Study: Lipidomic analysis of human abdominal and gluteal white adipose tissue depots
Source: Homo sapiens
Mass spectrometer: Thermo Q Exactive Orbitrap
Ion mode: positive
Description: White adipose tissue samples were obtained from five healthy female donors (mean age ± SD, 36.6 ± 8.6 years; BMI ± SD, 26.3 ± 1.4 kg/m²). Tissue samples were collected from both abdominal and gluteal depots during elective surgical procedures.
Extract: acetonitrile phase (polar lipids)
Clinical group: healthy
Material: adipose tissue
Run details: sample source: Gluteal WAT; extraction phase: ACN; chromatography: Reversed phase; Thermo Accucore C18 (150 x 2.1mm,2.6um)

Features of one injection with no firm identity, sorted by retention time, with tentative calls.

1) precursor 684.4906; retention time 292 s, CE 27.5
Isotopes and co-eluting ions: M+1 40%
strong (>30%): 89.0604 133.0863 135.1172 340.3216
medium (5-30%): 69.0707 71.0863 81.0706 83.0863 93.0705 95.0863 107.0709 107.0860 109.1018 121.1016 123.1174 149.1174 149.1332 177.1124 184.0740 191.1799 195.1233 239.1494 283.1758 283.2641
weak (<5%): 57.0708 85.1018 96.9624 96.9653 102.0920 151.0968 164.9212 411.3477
Best ion formula, uncertain: C34H70NO12+. Estimated probability 0.70.
Fragment ions: 340.3216: C21H42NO2+; 283.2641: C18H35O2+; 283.1758: C12H27O7+; 239.1494: C10H23O6+; 195.1233: C8H19O5+; 191.1799: C14H23+; 184.0740: C9H12O4+•; 177.1124: C8H17O4+; 151.0968: C6H15O4+; 149.1332: C11H17+; 149.1174: C7H17O3+; 135.1172: C10H15+; 133.0863: C6H13O3+; 123.1174: C9H15+; 121.1016: C9H13+; 109.1018: C8H13+; 107.0860: C8H11+; 107.0709: C4H11O3+; 95.0863: C7H11+; 93.0705: C7H9+; 89.0604: C4H9O2+; 83.0863: C6H11+; 81.0706: C6H9+; 71.0863: C5H11+; 69.0707: C5H9+; 57.0708: C4H9+

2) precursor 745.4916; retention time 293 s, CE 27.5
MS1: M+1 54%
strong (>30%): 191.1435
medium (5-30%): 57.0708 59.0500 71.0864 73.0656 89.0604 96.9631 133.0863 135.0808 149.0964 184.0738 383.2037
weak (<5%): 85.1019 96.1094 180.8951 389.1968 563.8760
Fragments with one fitting formula: 149.0964 C10H13O+, 135.0808 C9H11O+, 133.0863 C6H13O3+, 89.0604 C4H9O2+, 73.0656 C4H9O+. Candidate ion formulas, none certain: C43H69O10+ (61% of fragment height); C35H75N2O10P2+ (66% of fragment height). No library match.

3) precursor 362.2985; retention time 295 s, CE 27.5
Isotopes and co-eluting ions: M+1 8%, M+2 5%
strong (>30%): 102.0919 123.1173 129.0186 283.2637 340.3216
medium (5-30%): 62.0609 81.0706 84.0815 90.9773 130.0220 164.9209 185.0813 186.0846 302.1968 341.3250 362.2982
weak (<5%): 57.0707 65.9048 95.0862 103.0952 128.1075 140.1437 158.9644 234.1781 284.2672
Likely multiply charged ion. This ion alone may not settle the call. Estimated probability 0.90.

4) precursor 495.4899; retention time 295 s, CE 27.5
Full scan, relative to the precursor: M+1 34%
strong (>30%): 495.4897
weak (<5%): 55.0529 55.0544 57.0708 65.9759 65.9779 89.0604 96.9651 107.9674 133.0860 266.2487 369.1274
Fragments with one fitting formula: 133.0860 C6H13O3+, 89.0604 C4H9O2+, 55.0544 C4H7+. Formula: undetermined. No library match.

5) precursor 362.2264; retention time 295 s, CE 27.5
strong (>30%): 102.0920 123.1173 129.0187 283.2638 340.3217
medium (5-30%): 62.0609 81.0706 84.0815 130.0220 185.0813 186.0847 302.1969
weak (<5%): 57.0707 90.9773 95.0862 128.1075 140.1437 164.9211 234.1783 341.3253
Composition C18H33O7+; not identified further. What was isolated is the M+1 isotope of that ion. The spectrum may be mixed.

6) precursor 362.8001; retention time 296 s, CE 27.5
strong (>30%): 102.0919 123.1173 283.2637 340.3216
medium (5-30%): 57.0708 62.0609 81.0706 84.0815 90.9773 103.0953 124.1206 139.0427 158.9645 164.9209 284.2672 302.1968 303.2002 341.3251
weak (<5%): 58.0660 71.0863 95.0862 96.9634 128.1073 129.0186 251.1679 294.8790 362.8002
Fragments with one fitting formula: 123.1173 C9H15+, 102.0919 C5H12NO+, 84.0815 C5H10N+, 81.0706 C6H9+. Formula: undetermined. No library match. The spectrum may be mixed.

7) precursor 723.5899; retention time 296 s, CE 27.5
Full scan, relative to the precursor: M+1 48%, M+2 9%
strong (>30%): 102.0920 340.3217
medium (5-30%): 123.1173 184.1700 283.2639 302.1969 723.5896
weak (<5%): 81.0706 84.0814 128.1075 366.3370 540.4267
Ion C42H79N2O7+, likely [M+H]+ of C42H78N2O7; structure open. Estimated probability 0.76.
Candidates for C42H78N2O7 [M+H]+, with the chance of each: CCCCCCCCCCCCCCCC(=O)OCCN1C(C)(C)CC(OC(=O)CCC(=O)OC2CC(C)(C)N(CCO)C(C)(C)C2)CC1(C)C (in silico): 19%; something else: 81%
Fragment ions: 723.5896: precursor; 340.3217: C21H42NO2+; 302.1969: C15H28NO5+; 283.2639: C18H35O2+; 184.1700: C11H22NO+; 128.1075: C7H14NO+; 123.1173: C9H15+; 102.0920: C5H12NO+; 84.0814: C5H10N+

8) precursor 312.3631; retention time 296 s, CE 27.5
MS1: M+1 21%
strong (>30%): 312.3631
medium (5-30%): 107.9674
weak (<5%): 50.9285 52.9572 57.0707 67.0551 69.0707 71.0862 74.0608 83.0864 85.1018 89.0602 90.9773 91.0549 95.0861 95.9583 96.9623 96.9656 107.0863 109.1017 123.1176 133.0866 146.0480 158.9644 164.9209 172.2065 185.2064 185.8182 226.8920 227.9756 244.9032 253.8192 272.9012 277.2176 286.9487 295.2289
Best ion formula, uncertain: C21H46N+. This spectrum alone may not be enough to confirm it.

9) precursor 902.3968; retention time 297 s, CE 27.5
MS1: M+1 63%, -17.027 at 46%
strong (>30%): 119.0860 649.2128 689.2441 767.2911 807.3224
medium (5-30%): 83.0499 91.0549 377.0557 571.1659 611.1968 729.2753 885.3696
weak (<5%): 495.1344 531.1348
Best ion formula, uncertain: C53H62NO8P2+. This ion alone may not settle the call. Estimated probability 0.74.
Fragment ions: 885.3696: C53H59O8P2+ (NH3 lost); 807.3224: C47H53O8P2+ (C6H9N lost); 767.2911: C44H49O8P2+; 729.2753: C41H47O8P2+; 689.2441: C38H43O8P2+; 649.2128: C35H39O8P2+; 611.1968: C32H37O8P2+; 571.1659: C29H33O8P2+; 495.1344: C23H29O8P2+; 377.0557: C14H19O8P2+; 119.0860: C9H11+; 91.0549: C7H7+; 83.0499: C5H7O+

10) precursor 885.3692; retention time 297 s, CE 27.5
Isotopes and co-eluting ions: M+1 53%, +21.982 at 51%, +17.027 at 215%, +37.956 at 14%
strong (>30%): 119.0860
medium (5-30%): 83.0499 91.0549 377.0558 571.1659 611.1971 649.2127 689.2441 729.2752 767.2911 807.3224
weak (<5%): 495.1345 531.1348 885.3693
[M+H]+ of C53H58O8P2; best candidate, uncertain: CC(C)(c1ccccc1)c1ccc(OP2(=O)OCC3(CO2)COP(=O)(Oc2ccc(C(C)(C)c4ccccc4)cc2C(C)(C)c2ccccc2)OC3)c(C(C)(C)c2ccccc2)c1. Estimated probability 0.57.
Candidates for C53H58O8P2 [M+H]+, with the chance of each: CC(C)(c1ccccc1)c1ccc(OP2(=O)OCC3(CO2)COP(=O)(Oc2ccc(C(C)(C)c4ccccc4)cc2C(C)(C)c2ccccc2)OC3)c(C(C)(C)c2ccccc2)c1: 57%; something else: 43%
Fragment ions: 885.3693: precursor; 807.3224: C47H53O8P2+ (C6H6 lost); 767.2911: C44H49O8P2+; 729.2752: C41H47O8P2+; 689.2441: C38H43O8P2+; 649.2127: C35H39O8P2+; 611.1971: C32H37O8P2+; 571.1659: C29H33O8P2+; 377.0558: C14H19O8P2+; 119.0860: C9H11+; 91.0549: C7H7+; 83.0499: C5H7O+

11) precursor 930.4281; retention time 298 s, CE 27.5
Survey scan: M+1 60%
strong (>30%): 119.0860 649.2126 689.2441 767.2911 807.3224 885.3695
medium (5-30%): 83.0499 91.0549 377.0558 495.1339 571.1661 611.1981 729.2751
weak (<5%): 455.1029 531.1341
Precursor loses C2H7N to 885.3695. Fragments with one fitting formula: 119.0860 C9H11+, 91.0549 C7H7+, 83.0499 C5H7O+. Formula: undetermined. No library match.

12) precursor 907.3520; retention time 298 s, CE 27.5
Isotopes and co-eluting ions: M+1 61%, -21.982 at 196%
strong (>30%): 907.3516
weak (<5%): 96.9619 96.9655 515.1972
[M+Na]+ of C53H58O8P2; best candidate, uncertain: CC(C)(c1ccccc1)c1ccc(OP2(=O)OCC3(CO2)COP(=O)(Oc2ccc(C(C)(C)c4ccccc4)cc2C(C)(C)c2ccccc2)OC3)c(C(C)(C)c2ccccc2)c1. This ion alone may not settle the call. Estimated probability 0.52.

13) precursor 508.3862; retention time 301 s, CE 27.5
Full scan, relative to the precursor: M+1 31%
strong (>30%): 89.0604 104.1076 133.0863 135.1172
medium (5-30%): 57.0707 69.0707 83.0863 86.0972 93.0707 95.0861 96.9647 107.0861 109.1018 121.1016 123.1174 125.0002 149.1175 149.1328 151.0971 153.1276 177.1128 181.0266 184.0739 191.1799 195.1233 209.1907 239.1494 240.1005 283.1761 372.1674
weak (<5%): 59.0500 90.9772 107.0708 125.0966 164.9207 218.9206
Best ion formula, uncertain: C26H54NO8+. This scan alone may not settle the call. Estimated probability 0.76.
Fragment ions: 283.1761: C12H27O7+; 239.1494: C10H23O6+; 209.1907: C14H25O+; 195.1233: C8H19O5+; 191.1799: C14H23+; 184.0739: C9H12O4+•; 177.1128: C8H17O4+; 153.1276: C10H17O+; 151.0971: C6H15O4+; 149.1328: C11H17+; 149.1175: C7H17O3+; 135.1172: C10H15+; 133.0863: C6H13O3+; 123.1174: C9H15+; 121.1016: C9H13+; 109.1018: C8H13+; 107.0861: C8H11+; 107.0708: C4H11O3+; 95.0861: C7H11+; 93.0707: C7H9+; 89.0604: C4H9O2+; 83.0863: C6H11+; 69.0707: C5H9+; 57.0707: C4H9+

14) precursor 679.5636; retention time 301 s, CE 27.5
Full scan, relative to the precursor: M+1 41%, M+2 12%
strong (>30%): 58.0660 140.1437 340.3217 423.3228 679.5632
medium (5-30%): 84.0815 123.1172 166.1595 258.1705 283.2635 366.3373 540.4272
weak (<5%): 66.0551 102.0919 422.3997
Ion C40H75N2O6+, likely [M+H]+ of C40H74N2O6; structure open. Estimated probability 0.73.
Fragment ions: 679.5632: precursor; 540.4272: C31H58NO6+; 423.3228: C24H43N2O4+; 422.3997: C27H52NO2+; 366.3373: C23H44NO2+; 340.3217: C21H42NO2+; 283.2635: C18H35O2+; 258.1705: C13H24NO4+; 166.1595: C11H20N+; 140.1437: C9H18N+; 123.1172: C9H15+; 102.0919: C5H12NO+; 84.0815: C5H10N+; 58.0660: C3H8N+

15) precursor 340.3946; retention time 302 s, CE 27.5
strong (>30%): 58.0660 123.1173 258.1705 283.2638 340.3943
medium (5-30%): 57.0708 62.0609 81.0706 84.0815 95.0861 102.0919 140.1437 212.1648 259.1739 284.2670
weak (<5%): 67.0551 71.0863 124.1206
Fragments with one fitting formula: 140.1437 C9H18N+, 123.1173 C9H15+, 102.0919 C5H12NO+, 95.0861 C7H11+, 84.0815 C5H10N+, 81.0706 C6H9+. Formula: undetermined. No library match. The spectrum may be mixed.

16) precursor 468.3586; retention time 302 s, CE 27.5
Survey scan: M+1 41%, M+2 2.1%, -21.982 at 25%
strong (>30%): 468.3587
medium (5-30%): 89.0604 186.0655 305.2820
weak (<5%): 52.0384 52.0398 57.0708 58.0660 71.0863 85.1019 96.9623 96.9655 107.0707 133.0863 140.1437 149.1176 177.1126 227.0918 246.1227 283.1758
Fragments with one fitting formula: 149.1176 C7H17O3+, 140.1437 C9H18N+, 133.0863 C6H13O3+, 89.0604 C4H9O2+, 85.1019 C6H13+, 71.0863 C5H11+. Formula: undetermined. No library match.
